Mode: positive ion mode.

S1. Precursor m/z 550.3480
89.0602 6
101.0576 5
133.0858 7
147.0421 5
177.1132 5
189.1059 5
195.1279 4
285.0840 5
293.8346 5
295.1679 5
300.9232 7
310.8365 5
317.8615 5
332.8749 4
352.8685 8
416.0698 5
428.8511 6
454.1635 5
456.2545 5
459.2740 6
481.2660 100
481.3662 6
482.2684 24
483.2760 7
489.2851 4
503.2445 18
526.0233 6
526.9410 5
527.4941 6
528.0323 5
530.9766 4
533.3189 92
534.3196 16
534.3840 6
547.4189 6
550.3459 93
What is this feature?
Precursor loses NH3 to 533.3189. Best ion formula, uncertain: C23H52NO13+. A better scan would help confirm this. Retention 2.7 min.

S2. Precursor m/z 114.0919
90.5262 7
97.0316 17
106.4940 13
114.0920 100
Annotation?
Composition C6H12NO+; not identified further. A better scan would help confirm this. Retention 1.5 min.

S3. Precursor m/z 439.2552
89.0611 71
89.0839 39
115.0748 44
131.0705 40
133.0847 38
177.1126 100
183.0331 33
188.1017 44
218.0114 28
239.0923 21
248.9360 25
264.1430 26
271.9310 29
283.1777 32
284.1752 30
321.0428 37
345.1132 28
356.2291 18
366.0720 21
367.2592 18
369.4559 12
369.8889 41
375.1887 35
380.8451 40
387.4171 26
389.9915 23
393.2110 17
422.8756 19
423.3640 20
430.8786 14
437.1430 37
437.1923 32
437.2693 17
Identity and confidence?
Precursor loses C2H6O to 393.2110. Small ions: 89.0611 C4H9O2+. Often a marker: 89.0611 (polyethylene glycol unit); isomers are possible. No confident formula. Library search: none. Retention 3.3 min.

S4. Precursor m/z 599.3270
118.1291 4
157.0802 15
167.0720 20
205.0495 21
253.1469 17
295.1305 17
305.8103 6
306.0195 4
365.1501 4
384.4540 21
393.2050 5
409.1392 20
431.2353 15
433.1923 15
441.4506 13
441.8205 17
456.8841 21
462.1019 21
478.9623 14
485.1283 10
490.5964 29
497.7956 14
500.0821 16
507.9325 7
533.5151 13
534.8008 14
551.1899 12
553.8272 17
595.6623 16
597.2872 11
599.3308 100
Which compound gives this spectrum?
Composition C25H52NaO14+; not identified further. This ion alone may not settle the call. Much of the strong signal is not assigned to this ion. Retention 2.8 min.

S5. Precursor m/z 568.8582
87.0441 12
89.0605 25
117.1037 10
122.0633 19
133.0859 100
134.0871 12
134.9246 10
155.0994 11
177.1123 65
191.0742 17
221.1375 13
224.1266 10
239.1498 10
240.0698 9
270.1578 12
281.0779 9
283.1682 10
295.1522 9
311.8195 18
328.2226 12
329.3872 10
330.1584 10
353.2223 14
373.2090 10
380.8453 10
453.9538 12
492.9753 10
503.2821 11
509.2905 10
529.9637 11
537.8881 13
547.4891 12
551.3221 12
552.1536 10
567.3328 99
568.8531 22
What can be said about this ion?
Small ions: 117.1037 C5H13N2O+, 89.0605 C4H9O2+, 87.0441 C4H7O2+. Often a marker: 89.0605 (polyethylene glycol unit); isomers are possible. No confident formula. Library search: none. Retention 3.6 min.

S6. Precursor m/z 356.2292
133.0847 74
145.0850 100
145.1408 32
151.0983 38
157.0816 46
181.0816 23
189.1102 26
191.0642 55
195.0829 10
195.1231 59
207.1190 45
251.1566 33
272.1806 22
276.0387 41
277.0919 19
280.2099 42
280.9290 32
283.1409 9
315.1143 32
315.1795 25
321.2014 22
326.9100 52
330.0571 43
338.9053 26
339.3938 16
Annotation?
Best ion formula, uncertain: C15H34NO8+. This ion alone may not settle the call. Retention 2.2 min.

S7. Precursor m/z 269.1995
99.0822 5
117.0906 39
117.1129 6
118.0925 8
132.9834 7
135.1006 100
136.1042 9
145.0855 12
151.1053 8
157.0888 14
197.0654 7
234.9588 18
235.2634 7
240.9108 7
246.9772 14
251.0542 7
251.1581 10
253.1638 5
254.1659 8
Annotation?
Best ion formula, uncertain: C12H29O6+. A better scan would help confirm this. Estimated probability 0.88. Retention 1.0 min.

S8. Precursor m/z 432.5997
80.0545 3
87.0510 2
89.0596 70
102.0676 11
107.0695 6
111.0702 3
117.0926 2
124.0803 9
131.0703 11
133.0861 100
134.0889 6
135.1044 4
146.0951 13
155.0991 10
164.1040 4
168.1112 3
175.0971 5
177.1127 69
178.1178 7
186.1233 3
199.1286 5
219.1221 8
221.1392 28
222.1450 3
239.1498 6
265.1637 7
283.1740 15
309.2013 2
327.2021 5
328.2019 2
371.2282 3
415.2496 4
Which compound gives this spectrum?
Small ions: 107.0695 C4H11O3+, 89.0596 C4H9O2+. Often a marker: 89.0596 (polyethylene glycol unit); isomers are possible. No confident formula. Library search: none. Retention 3.7 min.

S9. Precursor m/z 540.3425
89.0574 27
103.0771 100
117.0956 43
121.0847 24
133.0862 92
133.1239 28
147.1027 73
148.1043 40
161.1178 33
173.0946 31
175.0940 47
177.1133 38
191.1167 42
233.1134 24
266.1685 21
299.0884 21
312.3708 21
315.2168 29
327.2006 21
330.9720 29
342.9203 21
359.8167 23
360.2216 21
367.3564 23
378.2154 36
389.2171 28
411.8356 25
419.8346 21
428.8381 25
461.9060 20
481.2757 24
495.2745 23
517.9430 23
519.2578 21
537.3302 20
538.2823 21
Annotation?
Small ions: 133.1239 C7H17O2+, 121.0847 C5H13O3+, 103.0771 C5H11O2+. No confident formula. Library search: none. Retention 4.3 min.

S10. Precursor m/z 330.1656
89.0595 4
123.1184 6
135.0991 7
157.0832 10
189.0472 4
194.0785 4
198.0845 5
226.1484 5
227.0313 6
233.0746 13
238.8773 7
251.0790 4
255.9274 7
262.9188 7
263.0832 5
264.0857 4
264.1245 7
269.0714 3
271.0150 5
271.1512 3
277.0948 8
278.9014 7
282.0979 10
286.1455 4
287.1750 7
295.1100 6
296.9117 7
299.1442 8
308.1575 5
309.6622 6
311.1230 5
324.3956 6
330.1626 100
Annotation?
Small ions: 123.1184 C9H15+, 89.0595 C4H9O2+. Often a marker: 89.0595 (polyethylene glycol unit); isomers are possible. No confident formula. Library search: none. Retention 2.9 min.

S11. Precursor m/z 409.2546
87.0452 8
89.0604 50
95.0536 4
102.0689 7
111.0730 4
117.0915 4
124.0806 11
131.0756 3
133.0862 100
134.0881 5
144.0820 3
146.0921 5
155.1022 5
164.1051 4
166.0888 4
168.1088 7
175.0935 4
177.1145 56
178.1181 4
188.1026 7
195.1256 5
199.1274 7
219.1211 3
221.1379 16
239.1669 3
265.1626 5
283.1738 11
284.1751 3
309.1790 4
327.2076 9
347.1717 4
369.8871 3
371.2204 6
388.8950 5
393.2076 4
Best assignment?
Small ions: 89.0604 C4H9O2+, 87.0452 C4H7O2+. Often a marker: 89.0604 (polyethylene glycol unit); isomers are possible. No confident formula. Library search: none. Retention 3.6 min.

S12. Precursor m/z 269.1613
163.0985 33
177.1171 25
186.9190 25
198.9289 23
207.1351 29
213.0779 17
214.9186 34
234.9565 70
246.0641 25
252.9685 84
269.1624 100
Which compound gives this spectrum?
Best ion formula, uncertain: C11H25O7+. A better scan would help confirm this. Much of the strong signal is not assigned to this ion. Retention 1.5 min.

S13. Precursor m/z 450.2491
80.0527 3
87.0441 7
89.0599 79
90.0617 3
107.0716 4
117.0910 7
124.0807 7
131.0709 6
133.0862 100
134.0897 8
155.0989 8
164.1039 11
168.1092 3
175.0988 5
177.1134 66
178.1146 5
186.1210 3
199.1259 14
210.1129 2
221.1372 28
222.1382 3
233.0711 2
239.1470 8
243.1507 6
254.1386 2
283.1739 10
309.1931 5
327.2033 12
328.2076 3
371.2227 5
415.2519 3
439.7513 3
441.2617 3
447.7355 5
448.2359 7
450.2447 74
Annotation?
Small ions: 89.0599 C4H9O2+, 87.0441 C4H7O2+. Often a marker: 89.0599 (polyethylene glycol unit); isomers are possible. No confident formula. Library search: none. Retention 3.3 min.

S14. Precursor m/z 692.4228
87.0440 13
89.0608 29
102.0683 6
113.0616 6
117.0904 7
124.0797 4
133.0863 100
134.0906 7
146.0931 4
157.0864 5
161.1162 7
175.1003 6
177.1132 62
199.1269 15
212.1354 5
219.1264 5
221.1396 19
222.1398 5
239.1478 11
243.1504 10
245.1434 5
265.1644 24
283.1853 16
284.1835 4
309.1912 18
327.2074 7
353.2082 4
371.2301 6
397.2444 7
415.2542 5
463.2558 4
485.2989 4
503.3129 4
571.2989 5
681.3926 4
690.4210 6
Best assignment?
Small ions: 113.0616 C6H9O2+, 89.0608 C4H9O2+, 87.0440 C4H7O2+. Often a marker: 89.0608 (polyethylene glycol unit); isomers are possible. No confident formula. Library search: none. Retention 3.7 min.

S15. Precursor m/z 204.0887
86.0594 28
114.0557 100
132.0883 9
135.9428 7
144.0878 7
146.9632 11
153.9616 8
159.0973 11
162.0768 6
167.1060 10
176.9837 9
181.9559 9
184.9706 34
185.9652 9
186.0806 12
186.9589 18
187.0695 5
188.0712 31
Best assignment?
Small ions: 114.0557 C5H8NO2+, 86.0594 C4H8NO+. No confident formula. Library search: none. Retention 1.2 min.

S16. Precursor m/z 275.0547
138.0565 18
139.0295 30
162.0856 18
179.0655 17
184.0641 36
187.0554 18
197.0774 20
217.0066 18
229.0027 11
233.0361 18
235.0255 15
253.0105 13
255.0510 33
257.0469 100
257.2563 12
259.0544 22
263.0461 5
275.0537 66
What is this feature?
Fragment formulas: 257.0469 C14H9O5+, 235.0255 C11H7O6+. Best ion formula, uncertain: C14H11O6+. Much of the strong signal is not assigned to this ion. Retention 0.9 min.

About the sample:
Organism: Homo sapiens
Mass spectrometer: maXis
Sample metadata: material: facial skin swab; extract: ethanol-water 1:1; clinical group: healthy; method: C18 reverse phase, ESI positive, maXis
Study: Shiseido skin samples
